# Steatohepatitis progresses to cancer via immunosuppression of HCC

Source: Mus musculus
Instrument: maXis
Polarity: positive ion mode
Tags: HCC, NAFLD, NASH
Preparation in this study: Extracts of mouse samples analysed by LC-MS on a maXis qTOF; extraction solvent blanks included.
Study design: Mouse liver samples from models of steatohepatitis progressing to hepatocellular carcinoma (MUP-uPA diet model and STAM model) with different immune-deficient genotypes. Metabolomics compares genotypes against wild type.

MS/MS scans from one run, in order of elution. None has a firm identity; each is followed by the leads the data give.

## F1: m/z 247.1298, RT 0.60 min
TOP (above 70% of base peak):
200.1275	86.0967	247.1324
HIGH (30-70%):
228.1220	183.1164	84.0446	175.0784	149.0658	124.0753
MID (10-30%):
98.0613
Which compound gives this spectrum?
Tentative composition C10H19N2O5+. This scan alone may not settle the call.

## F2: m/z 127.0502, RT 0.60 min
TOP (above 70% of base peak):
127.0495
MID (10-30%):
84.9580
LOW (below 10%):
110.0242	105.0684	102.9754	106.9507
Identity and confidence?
Ion C5H7N2O2+, likely [M+H]+ of C5H6N2O2; structure open.

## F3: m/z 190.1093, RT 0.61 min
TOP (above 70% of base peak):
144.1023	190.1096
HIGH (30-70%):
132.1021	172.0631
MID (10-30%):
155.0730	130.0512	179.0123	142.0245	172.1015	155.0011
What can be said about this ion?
Precursor loses H2O + NH3 to 155.0730.

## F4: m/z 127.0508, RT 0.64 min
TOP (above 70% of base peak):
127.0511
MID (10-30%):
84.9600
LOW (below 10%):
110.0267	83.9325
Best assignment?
Tentative composition C5H7N2O2+. This scan alone may not settle the call.

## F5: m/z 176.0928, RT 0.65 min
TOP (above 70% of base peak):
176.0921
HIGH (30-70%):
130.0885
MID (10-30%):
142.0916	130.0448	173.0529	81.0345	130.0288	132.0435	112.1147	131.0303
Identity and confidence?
Tentative composition C7H14NO4+. This scan alone may not settle the call.

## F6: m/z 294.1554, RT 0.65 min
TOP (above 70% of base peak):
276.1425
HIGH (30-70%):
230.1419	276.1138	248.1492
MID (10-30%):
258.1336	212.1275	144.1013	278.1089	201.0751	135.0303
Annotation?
Ion formula C12H24NO7+; adduct and structure open. This scan alone may not settle the call.

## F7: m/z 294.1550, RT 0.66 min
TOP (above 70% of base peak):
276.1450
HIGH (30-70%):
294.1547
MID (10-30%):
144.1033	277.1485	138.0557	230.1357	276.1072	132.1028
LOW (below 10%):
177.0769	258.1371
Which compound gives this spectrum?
Tentative composition C12H24NO7+.
Fragment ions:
- 132.1028 C6H14NO2+
- 138.0557 C7H8NO2+
- 177.0769 C7H13O5+
- 276.1450 C12H22NO6+ (loss of H2O)
- 294.1547 precursor

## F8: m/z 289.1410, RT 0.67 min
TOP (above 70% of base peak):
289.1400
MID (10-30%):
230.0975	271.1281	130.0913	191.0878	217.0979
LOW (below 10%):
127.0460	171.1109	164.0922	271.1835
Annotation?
Tentative composition C12H21N2O6+. This scan alone may not settle the call.

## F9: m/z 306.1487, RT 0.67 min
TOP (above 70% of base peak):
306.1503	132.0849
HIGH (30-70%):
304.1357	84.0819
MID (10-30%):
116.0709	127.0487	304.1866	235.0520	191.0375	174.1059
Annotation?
Precursor loses C5H8O4 to 174.1059. By mass alone: 116.0709 C5H10NO2+, 84.0819 C5H10N+. Often a marker: 84.0819 (lysine or pipecolate immonium); isomers are possible.

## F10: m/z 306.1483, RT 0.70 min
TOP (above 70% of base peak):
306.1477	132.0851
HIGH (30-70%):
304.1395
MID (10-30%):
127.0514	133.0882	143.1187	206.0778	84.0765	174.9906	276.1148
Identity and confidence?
By mass alone: 143.1187 C7H15N2O+.

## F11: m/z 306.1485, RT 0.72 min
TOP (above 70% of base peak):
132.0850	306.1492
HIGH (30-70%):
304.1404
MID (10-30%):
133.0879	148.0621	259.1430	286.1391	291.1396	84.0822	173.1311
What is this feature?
Unknown.

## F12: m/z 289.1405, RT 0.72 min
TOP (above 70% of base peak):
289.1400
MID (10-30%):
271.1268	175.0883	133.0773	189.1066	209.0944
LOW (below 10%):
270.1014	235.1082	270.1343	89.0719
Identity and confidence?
Tentative composition C12H21N2O6+. This scan alone may not settle the call.

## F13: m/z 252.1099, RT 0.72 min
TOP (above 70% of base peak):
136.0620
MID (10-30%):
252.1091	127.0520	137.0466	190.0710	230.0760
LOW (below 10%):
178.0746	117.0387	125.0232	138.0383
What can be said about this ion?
Ion C10H14N5O3+, likely [M+H]+ of C10H13N5O3; structure open. This scan alone may not settle the call.
Fragment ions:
- 125.0232 C6H5O3+
- 136.0620 C5H6N5+
- 137.0466 C5H5N4O+
- 252.1091 precursor
Ranked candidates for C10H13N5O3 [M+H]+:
- cordycepin, Nc1ncnc2c1ncn2C1OC(CO)CC1O: 0.09
- Deoxyadenosine, Nc1ncnc2c1ncn2C1CC(O)C(CO)O1: 0.05
- 5'-deoxyadenosine, CC1OC(n2cnc3c(N)ncnc32)C(O)C1O: 0.05
- Oxetanocin A, Nc1ncnc2c1ncn2C1OC(CO)C1CO: 0.04
- not listed: 0.77

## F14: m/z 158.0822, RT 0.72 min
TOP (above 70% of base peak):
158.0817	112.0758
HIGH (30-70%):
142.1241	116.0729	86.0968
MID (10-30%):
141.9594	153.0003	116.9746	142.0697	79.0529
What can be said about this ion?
Tentative composition C7H12NO3+. This scan alone may not settle the call. Some main peaks are unassigned, so the spectrum may be mixed.

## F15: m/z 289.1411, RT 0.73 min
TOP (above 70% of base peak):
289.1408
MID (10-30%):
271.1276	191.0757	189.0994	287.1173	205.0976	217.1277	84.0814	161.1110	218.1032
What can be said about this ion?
Tentative composition C12H21N2O6+. This scan alone may not settle the call.

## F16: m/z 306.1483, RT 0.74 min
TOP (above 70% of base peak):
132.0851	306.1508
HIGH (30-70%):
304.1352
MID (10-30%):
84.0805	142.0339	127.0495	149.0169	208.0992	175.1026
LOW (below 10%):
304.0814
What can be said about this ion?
By mass alone: 84.0805 C5H10N+. Often a marker: 84.0805 (lysine or pipecolate immonium); isomers are possible.

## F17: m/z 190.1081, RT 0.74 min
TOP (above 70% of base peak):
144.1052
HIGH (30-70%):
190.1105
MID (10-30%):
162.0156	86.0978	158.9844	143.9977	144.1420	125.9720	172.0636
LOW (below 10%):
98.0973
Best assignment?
By mass alone: 98.0973 C6H12N+.

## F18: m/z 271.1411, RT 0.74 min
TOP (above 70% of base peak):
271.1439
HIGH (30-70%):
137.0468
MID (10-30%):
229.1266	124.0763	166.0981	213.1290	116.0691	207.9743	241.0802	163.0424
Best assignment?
By mass alone: 124.0763 C7H10NO+.

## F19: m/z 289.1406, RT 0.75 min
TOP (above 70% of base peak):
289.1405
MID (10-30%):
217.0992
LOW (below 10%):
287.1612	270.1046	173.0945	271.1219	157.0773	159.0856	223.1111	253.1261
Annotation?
Tentative composition C12H21N2O6+. This scan alone may not settle the call.

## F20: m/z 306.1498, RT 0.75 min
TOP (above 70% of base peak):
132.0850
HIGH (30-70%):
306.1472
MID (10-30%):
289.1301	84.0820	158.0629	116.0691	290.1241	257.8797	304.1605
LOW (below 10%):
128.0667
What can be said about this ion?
Unknown.

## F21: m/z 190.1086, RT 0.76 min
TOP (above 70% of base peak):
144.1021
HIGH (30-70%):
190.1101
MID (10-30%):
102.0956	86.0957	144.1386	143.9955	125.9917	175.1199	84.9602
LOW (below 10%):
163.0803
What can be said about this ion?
Tentative composition C8H16NO4+. Class: Carboxylic acids and derivatives.
Fragment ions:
- 86.0957 C5H12N+
- 144.1021 C7H14NO2+ (loss of CH2O2)

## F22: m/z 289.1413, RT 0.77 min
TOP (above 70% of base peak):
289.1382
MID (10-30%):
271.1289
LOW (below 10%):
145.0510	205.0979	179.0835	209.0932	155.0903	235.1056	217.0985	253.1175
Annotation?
Tentative composition C12H21N2O6+. This scan alone may not settle the call.

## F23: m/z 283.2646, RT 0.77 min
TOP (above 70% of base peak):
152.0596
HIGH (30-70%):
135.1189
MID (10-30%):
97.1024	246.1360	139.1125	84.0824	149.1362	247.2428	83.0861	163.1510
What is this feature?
Precursor loses 2 H2O to 247.2428. By mass alone: 139.1125 C9H15O+, 97.1024 C7H13+, 83.0861 C6H11+.

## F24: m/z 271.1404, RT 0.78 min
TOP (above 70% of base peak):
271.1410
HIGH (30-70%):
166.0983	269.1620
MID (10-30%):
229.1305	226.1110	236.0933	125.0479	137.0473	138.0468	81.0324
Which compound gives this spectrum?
Precursor loses C2H2O to 229.1305.

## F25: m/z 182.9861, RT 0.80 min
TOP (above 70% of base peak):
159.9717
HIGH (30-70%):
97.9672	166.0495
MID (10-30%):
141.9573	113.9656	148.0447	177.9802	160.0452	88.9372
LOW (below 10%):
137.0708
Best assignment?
Likely inorganic or metal-containing ion. This scan alone may not settle the call.

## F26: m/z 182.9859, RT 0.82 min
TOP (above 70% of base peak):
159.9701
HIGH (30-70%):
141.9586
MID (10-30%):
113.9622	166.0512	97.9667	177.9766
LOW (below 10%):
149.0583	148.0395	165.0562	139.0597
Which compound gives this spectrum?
Likely inorganic or metal-containing ion. This scan alone may not settle the call.

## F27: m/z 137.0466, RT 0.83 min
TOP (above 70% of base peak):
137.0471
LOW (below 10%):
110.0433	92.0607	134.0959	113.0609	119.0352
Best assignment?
Tentative composition C5H5N4O+. This scan alone may not settle the call.

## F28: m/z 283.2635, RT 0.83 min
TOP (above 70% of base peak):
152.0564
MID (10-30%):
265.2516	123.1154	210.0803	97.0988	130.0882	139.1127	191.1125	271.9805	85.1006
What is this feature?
Tentative composition C18H35O2+. Some main peaks are unassigned, so the spectrum may be mixed.

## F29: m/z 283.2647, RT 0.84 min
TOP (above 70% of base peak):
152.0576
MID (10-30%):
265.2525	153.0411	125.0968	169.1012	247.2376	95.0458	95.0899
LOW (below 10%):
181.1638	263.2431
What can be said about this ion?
Ion formula C18H35O2+; adduct and structure open. This scan alone may not settle the call. Some main peaks are unassigned, so the spectrum may be mixed.

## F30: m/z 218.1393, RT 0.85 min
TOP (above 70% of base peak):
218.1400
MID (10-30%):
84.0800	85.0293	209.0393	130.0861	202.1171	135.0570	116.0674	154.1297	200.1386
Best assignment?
Tentative composition C10H20NO4+. Some main peaks are unassigned, so the spectrum may be mixed.

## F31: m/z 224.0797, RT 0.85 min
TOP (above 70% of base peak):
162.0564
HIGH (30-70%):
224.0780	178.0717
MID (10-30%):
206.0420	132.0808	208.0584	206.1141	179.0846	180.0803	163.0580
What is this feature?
By mass alone: 132.0808 C9H10N+.

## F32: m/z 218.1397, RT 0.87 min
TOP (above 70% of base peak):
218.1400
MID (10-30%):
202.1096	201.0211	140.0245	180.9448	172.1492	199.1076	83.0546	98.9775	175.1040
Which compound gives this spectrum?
Tentative composition C10H20NO4+. This scan alone may not settle the call. Some main peaks are unassigned, so the spectrum may be mixed.

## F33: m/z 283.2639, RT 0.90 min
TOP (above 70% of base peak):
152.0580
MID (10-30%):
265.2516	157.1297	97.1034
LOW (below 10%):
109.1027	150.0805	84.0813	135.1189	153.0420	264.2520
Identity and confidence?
Tentative composition C18H35O2+. Some main peaks are unassigned, so the spectrum may be mixed.

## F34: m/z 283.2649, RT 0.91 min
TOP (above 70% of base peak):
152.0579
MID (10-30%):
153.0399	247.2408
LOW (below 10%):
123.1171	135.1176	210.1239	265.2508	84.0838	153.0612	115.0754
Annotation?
Tentative composition C18H35O2+. This scan alone may not settle the call. Some main peaks are unassigned, so the spectrum may be mixed.
